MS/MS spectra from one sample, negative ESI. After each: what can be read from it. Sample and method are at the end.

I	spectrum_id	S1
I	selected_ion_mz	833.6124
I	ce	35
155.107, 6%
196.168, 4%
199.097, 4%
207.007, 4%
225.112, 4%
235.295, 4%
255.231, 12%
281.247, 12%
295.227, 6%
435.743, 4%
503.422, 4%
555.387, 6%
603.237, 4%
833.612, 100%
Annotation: Tentative composition C49H85O10-. Retention time: 3.8 min.

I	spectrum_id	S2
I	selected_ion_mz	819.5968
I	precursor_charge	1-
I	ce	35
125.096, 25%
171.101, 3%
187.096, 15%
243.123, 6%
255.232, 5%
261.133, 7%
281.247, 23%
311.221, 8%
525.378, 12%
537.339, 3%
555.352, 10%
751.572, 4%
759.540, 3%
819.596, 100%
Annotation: Tentative composition C48H83O10-. Retention time: 3.8 min.

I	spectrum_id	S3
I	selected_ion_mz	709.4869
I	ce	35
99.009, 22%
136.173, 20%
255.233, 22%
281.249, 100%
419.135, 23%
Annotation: Formula candidates: C40H69O10-, score 0.27. Retention time: 3.7 min.

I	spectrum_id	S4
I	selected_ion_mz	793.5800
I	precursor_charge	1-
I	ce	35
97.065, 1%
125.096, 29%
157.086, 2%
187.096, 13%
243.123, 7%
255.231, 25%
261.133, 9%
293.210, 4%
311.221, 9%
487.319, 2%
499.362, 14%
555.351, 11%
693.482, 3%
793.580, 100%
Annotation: Tentative composition C46H81O10-. Retention time: 3.7 min.

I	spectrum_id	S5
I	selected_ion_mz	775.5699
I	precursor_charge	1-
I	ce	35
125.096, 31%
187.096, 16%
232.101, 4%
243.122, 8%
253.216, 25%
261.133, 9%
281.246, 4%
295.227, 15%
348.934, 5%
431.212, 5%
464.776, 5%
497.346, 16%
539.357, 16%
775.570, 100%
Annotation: Tentative composition C46H79O9-. Retention time: 3.8 min.

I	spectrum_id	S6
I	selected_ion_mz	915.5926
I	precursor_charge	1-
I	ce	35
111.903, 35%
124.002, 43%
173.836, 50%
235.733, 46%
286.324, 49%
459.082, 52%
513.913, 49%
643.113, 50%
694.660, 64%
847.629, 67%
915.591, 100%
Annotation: Tentative composition C56H83O10-. This ion alone may not settle the call. Some main peaks are unassigned, so the spectrum may be mixed. Retention time: 3.8 min.

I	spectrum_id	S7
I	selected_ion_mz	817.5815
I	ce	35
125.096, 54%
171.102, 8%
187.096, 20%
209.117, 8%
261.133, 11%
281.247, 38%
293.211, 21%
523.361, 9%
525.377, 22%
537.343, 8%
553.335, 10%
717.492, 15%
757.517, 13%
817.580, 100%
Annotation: Tentative composition C48H81O10-. Retention time: 3.6 min.

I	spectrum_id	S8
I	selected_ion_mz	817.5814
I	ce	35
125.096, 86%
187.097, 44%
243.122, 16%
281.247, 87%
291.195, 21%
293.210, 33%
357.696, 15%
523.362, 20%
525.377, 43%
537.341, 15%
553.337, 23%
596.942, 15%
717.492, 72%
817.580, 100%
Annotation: Tentative composition C48H81O10-. Retention time: 3.8 min.

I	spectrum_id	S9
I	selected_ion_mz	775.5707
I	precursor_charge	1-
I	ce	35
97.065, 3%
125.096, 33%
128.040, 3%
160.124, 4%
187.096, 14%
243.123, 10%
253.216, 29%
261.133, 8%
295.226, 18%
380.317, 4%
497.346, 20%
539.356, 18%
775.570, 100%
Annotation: Tentative composition C46H79O9-. Retention time: 3.7 min.

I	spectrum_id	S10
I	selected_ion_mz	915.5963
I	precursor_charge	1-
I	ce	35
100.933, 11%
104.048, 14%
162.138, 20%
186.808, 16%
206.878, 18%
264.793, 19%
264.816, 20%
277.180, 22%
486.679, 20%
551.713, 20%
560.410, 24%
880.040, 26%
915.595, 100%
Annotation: Tentative composition C56H83O10-. This ion alone may not settle the call. Some main peaks are unassigned, so the spectrum may be mixed. Retention time: 3.7 min.

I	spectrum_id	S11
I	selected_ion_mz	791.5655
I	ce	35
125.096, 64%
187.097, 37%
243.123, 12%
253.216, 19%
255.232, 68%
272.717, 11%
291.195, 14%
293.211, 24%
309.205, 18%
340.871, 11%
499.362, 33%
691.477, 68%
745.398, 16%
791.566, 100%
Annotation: Tentative composition C46H79O10-. Retention time: 3.8 min.

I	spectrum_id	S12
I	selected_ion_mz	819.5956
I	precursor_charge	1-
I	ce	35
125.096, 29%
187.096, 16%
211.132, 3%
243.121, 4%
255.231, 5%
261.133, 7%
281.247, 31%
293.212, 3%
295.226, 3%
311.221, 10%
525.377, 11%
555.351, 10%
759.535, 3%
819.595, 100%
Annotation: Tentative composition C48H83O10-. Retention time: 3.7 min.

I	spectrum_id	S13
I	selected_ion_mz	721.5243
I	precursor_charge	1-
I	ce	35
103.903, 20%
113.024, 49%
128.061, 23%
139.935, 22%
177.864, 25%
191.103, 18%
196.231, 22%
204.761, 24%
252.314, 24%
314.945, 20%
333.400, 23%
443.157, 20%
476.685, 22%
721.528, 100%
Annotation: Tentative composition C42H73O9-. This scan alone may not settle the call. Some main peaks are unassigned, so the spectrum may be mixed. Retention time: 3.7 min.

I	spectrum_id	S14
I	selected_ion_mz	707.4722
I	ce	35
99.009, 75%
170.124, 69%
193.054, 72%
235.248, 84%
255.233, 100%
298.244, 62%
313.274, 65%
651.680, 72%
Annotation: Tentative composition C40H67O10-. This scan alone may not settle the call. Some main peaks are unassigned, so the spectrum may be mixed. Retention time: 3.6 min.

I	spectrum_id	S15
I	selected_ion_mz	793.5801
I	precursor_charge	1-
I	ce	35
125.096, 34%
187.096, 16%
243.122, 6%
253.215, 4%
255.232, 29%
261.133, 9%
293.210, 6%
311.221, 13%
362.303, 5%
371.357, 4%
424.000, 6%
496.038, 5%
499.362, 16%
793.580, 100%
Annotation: Assigned ions: 255.232 C16H31O2-, 187.096 C9H15O4-, 125.096 C8H13O-. Tentative composition C46H81O10-. Retention time: 3.7 min.

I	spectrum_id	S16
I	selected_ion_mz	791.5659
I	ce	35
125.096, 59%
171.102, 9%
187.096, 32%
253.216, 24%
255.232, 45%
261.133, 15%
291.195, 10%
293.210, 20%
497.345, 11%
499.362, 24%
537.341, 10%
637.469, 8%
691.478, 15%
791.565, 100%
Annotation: Fragments: 255.232 C16H31O2-, 253.216 C16H29O2-, 187.096 C9H15O4-, 125.096 C8H13O-. Tentative composition C46H79O10-. Retention time: 3.6 min.

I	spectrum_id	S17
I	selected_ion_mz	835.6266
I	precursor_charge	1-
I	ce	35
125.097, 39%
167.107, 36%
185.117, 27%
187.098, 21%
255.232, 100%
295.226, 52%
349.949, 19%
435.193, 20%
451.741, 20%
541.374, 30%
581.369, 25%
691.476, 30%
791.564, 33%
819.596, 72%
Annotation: Composition C49H87O10-; not identified further. This scan alone may not settle the call. Retention time: 3.7 min.

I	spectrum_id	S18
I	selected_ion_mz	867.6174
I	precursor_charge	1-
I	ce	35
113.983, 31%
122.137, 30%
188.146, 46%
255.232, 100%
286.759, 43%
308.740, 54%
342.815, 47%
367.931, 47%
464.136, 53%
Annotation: Tentative composition C49H87O12-. This ion alone may not settle the call. Retention time: 3.7 min.

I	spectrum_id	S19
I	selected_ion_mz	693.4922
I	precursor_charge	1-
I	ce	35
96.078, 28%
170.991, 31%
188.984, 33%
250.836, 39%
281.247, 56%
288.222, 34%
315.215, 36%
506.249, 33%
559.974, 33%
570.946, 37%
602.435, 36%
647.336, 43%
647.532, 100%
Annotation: Tentative composition C38H68F3O7-. This ion alone may not settle the call. Some main peaks are unassigned, so the spectrum may be mixed. Retention time: 3.8 min.

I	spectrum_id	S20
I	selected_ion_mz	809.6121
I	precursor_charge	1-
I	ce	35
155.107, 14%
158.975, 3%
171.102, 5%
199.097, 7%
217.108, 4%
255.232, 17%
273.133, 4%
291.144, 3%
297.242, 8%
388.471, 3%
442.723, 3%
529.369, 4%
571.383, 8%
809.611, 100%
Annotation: Fragments: 571.383 C31H55O9-, 297.242 C18H33O3-, 255.232 C16H31O2-, 155.107 C9H15O2-. Tentative composition C47H85O10-. Retention time: 3.7 min.

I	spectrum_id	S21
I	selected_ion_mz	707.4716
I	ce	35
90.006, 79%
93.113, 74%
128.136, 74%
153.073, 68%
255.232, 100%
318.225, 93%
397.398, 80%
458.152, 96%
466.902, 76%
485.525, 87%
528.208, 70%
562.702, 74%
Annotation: Tentative composition C40H67O10-. This scan alone may not settle the call. Some main peaks are unassigned, so the spectrum may be mixed. Retention time: 3.7 min.

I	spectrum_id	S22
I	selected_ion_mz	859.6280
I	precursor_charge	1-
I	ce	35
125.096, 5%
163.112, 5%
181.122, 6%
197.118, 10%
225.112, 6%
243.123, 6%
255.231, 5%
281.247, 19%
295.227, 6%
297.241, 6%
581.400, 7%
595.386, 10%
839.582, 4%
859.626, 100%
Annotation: Tentative composition C51H87O10-. Retention time: 3.6 min.

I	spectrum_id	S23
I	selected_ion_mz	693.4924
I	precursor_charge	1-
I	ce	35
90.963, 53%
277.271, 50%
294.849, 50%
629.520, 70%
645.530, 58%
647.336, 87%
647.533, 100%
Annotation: Tentative composition C38H68F3O7-. This ion alone may not settle the call. Some main peaks are unassigned, so the spectrum may be mixed. Retention time: 3.7 min.

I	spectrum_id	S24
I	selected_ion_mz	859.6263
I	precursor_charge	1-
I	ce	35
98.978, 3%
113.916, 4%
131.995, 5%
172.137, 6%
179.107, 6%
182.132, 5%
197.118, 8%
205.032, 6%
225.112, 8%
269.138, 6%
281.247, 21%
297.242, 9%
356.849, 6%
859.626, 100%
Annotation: Tentative composition C51H87O10-. Retention time: 3.8 min.

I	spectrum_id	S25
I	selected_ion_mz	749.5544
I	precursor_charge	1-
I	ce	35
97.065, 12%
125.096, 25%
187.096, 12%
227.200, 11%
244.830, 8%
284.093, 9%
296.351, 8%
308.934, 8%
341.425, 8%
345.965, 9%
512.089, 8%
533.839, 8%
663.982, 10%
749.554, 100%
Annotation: Tentative composition C44H77O9-. This ion alone may not settle the call. Retention time: 3.8 min.

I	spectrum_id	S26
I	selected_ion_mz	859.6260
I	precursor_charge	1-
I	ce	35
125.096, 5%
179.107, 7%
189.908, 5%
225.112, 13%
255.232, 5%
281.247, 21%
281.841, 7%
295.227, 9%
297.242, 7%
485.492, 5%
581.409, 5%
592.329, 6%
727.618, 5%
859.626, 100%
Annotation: Tentative composition C51H87O10-. Retention time: 3.7 min.

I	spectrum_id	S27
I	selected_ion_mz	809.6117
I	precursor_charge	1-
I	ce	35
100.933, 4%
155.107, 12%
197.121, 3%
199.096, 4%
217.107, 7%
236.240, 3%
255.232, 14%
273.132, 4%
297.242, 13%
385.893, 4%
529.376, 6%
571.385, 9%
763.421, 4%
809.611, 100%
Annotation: Tentative composition C47H85O10-. Retention time: 3.8 min.

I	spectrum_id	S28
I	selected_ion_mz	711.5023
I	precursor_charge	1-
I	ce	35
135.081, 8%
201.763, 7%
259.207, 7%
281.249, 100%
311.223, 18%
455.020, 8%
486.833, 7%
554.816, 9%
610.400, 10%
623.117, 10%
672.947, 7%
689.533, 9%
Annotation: Formula candidates: C47H67O5-, score 0.11. Retention time: 3.8 min.

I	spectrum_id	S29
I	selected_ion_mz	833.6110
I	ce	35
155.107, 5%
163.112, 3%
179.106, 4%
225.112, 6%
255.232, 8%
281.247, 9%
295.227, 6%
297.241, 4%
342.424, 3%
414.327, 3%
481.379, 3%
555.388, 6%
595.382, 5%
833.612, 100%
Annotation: Tentative composition C49H85O10-. Retention time: 3.7 min.

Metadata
Organism or sample type: Homo sapiens
MS platform: Obitrap ID-X Tribrid
Study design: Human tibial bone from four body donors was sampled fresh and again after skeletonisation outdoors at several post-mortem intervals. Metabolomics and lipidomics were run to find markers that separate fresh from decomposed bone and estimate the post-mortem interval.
Clinical group: deceased body donor
Decomposition stage: Fresh
Method: HILIC, negative ESI, metabolomics
Material: tibial bone
Time: 2-10 days (fresh, pre-placement)
Data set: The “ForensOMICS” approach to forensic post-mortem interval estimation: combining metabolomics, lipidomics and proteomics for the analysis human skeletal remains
